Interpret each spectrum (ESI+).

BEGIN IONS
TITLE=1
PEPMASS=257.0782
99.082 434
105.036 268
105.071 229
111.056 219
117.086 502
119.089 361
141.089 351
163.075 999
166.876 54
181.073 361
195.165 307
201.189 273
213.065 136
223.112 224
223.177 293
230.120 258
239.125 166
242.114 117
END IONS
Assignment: Fragments with one fitting formula: 111.056 C5H7N2O+, 99.082 C6H11O+. Eluted at 4.6 min.

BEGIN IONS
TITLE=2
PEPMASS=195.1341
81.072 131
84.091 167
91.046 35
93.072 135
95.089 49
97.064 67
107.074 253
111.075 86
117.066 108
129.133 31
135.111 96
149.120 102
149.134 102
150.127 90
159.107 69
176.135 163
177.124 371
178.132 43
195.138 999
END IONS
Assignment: Precursor loses H2O to 177.124. Fragments with one fitting formula: 135.111 C5H15N2O2+. Eluted at 4.1 min.

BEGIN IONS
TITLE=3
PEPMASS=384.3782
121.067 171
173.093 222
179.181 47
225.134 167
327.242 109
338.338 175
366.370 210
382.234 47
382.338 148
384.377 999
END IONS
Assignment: Precursor loses H2O to 366.370, C2H6O to 338.338. Eluted at 9.0 min.

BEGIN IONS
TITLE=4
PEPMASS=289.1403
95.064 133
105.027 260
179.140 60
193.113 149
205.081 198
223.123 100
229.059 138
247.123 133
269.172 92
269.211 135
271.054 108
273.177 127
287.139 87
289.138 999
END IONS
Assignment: Best ion formula, uncertain: C15H22NaO4+. Another ion of the same compound would help confirm this. Eluted at 3.8 min.

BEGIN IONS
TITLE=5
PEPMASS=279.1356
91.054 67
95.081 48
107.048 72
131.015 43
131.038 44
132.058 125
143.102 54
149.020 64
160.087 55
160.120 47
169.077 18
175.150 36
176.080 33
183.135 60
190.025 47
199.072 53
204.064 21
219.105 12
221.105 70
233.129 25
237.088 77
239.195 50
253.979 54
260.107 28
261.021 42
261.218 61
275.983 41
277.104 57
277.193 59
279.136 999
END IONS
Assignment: Candidate ion formulas, none certain: C14H19N2O4+ 0.12. Precursor loses C3H6 to 237.088. Eluted at 4.6 min.

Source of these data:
Organism or sample type: Homo sapiens
Instrument: maXis
Study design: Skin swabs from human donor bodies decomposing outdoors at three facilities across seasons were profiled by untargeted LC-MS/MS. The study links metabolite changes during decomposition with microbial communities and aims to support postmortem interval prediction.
Extract: 80% methanol
Material: skin swab
Method: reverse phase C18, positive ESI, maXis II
Treatment: decomposition of donor body outdoors
Clinical group: deceased
Project: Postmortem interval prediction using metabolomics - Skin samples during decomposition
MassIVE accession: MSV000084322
